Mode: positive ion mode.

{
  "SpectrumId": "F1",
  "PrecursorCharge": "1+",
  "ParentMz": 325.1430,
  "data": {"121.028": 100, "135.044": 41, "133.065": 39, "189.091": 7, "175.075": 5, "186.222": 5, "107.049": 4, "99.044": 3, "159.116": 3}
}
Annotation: Unassigned. It comes off at 608 s.

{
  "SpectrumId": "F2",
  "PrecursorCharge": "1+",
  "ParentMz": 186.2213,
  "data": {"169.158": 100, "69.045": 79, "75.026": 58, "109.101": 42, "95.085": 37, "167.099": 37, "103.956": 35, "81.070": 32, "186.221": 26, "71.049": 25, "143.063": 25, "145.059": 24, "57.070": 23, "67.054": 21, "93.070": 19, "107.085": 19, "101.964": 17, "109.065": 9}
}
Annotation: Low-mass fragments fit 57.070 C4H9+. It comes off at 608 s.

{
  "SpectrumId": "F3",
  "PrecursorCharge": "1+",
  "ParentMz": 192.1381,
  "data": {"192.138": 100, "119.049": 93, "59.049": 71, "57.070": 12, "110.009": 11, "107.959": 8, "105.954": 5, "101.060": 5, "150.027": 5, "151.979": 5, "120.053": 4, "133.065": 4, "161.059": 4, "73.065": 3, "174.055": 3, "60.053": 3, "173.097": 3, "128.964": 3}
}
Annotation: Low-mass fragments fit 59.049 C3H7O+, 57.070 C4H9+. It comes off at 606 s.

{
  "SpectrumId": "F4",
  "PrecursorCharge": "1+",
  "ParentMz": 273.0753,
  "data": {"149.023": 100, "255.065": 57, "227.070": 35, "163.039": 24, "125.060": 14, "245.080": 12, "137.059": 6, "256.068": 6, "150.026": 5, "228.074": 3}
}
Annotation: No confident match or formula. It comes off at 600 s.

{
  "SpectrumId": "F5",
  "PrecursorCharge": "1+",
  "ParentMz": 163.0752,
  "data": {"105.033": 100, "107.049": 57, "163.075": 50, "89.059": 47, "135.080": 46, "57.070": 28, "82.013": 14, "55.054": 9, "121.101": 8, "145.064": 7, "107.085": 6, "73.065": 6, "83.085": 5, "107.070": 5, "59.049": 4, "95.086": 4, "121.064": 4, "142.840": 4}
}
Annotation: Low-mass fragments fit 83.085 C6H11+, 57.070 C4H9+, 55.054 C4H7+. It comes off at 611 s.

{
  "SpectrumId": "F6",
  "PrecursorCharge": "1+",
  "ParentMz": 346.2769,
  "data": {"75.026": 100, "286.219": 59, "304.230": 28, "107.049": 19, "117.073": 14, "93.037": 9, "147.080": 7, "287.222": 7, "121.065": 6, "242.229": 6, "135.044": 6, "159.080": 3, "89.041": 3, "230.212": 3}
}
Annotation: Unassigned. It comes off at 597 s.

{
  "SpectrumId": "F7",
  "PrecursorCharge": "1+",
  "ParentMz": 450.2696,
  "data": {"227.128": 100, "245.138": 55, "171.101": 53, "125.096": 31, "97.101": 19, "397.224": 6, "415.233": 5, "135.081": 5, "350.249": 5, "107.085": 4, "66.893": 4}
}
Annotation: Low-mass fragments fit 97.101 C7H13+. It comes off at 610 s.

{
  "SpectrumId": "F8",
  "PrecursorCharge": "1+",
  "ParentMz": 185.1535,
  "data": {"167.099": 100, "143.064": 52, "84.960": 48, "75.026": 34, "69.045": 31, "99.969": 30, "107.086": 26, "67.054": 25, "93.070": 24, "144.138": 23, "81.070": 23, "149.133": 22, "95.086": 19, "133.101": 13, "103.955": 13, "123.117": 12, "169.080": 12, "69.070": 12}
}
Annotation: Low-mass fragments fit 69.070 C5H9+. It comes off at 601 s.

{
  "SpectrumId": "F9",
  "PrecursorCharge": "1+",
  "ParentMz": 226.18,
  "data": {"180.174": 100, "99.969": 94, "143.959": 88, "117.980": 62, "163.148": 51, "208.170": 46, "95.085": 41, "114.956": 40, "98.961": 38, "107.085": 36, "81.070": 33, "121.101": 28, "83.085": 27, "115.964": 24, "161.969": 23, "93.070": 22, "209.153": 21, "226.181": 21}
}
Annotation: Low-mass fragments fit 83.085 C6H11+. It comes off at 601 s.

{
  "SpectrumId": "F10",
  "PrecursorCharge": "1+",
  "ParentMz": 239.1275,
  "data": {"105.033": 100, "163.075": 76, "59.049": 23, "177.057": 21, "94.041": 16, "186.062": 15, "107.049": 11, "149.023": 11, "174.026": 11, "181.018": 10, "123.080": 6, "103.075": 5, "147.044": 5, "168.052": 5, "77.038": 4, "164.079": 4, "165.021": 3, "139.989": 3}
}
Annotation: Low-mass fragments fit 59.049 C3H7O+. It comes off at 599 s.

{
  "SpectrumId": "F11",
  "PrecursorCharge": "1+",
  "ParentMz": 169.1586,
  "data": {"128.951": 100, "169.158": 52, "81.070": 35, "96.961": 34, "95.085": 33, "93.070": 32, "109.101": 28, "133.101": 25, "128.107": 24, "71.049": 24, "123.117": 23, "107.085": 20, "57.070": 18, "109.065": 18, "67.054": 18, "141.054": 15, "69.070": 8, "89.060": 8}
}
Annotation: Low-mass fragments fit 69.070 C5H9+, 57.070 C4H9+. It comes off at 594 s.

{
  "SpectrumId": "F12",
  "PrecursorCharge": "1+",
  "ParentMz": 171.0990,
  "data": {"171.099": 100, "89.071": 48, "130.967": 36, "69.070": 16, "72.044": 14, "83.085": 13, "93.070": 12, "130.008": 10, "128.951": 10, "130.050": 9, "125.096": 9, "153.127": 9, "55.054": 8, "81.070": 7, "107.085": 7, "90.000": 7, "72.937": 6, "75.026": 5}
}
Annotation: Not annotated. It comes off at 609 s.

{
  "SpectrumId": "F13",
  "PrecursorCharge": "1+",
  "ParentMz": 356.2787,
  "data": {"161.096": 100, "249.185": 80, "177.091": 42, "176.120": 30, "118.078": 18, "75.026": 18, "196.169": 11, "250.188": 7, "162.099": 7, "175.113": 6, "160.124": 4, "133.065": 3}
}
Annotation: Unknown. It comes off at 604 s.

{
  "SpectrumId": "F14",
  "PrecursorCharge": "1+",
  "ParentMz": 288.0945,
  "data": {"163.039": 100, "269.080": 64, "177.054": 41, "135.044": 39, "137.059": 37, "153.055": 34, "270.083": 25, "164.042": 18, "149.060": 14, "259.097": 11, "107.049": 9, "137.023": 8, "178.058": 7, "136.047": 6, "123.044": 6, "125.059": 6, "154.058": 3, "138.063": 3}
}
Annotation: Ion formula probably C16H15O5+. What was isolated is the M+1 isotope of that ion. It comes off at 608 s.

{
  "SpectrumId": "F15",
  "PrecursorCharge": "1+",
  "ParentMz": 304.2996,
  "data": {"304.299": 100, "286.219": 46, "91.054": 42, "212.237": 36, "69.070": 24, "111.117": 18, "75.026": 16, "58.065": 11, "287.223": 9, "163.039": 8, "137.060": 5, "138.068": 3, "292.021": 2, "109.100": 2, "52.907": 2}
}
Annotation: Low-mass fragments fit 111.117 C8H15+, 69.070 C5H9+, 58.065 C3H8N+. It comes off at 596 s.

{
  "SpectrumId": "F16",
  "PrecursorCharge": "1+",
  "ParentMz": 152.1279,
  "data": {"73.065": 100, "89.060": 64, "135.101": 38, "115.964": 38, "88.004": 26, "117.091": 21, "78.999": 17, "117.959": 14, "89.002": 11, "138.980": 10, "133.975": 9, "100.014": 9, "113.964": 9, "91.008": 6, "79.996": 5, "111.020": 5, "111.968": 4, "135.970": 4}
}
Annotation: No annotation. It comes off at 606 s.

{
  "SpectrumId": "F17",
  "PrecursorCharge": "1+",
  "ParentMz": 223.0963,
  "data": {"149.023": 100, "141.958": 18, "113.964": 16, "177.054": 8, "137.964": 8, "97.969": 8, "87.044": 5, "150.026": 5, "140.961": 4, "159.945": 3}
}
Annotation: Low-mass fragments fit 87.044 C4H7O2+. It comes off at 600 s.

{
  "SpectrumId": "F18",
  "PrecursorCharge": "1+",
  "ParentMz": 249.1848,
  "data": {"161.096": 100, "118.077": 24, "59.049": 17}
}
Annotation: Low-mass fragments fit 59.049 C3H7O+. It comes off at 612 s.

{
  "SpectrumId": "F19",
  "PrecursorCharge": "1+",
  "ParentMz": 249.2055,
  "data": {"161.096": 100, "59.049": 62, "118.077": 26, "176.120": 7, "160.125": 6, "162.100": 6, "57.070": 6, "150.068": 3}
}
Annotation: Low-mass fragments fit 59.049 C3H7O+, 57.070 C4H9+. It comes off at 604 s.

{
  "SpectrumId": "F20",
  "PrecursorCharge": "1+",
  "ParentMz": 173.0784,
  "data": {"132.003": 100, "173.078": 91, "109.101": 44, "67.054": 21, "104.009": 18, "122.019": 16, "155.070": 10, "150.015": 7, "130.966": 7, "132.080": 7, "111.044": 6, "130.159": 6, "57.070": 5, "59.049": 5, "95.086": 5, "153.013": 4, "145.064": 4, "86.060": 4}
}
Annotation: Low-mass fragments fit 57.070 C4H9+. It comes off at 603 s.

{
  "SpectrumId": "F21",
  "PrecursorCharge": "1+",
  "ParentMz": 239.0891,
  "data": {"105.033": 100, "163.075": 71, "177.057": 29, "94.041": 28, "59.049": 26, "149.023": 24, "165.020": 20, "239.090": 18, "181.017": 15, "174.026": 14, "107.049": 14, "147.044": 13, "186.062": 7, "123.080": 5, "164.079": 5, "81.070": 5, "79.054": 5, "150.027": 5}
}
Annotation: Low-mass fragments fit 59.049 C3H7O+. It comes off at 598 s.

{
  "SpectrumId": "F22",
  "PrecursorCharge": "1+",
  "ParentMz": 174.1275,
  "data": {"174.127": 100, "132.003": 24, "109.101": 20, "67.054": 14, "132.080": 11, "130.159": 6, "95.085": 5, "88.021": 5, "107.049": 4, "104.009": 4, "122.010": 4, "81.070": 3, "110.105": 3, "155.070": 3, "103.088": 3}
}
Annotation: No annotation. It comes off at 598 s.

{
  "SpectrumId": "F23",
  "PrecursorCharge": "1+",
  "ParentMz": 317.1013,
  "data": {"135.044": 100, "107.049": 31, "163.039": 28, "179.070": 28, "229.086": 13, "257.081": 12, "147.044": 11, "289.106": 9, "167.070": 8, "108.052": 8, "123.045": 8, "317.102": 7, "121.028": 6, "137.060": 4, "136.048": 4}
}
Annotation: Not annotated. It comes off at 605 s.

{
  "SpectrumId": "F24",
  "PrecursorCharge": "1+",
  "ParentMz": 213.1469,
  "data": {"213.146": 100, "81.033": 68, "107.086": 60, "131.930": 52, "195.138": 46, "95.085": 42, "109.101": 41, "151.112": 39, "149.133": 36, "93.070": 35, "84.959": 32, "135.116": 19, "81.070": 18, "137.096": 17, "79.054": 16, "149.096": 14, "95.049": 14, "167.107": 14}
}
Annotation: Unassigned. It comes off at 595 s.

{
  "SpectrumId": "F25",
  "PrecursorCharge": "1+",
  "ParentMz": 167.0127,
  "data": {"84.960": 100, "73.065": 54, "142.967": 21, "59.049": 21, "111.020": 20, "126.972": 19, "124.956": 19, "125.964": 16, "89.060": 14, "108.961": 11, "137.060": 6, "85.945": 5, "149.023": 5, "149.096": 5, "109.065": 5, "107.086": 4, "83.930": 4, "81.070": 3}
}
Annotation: Low-mass fragments fit 59.049 C3H7O+. It comes off at 599 s.

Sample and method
The study covers: Bacteria, Fungi
Mass spectrometer: Q Exactive Plus
Preparation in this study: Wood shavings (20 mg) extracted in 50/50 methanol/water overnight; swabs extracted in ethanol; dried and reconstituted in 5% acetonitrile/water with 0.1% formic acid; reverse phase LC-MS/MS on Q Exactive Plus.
Sample metadata: method: reverse phase LC-MS/MS, Q Exactive Plus; extract: ethanol swab extract; material: surface swab extract (ethanol) of wetted wood coupon
Study: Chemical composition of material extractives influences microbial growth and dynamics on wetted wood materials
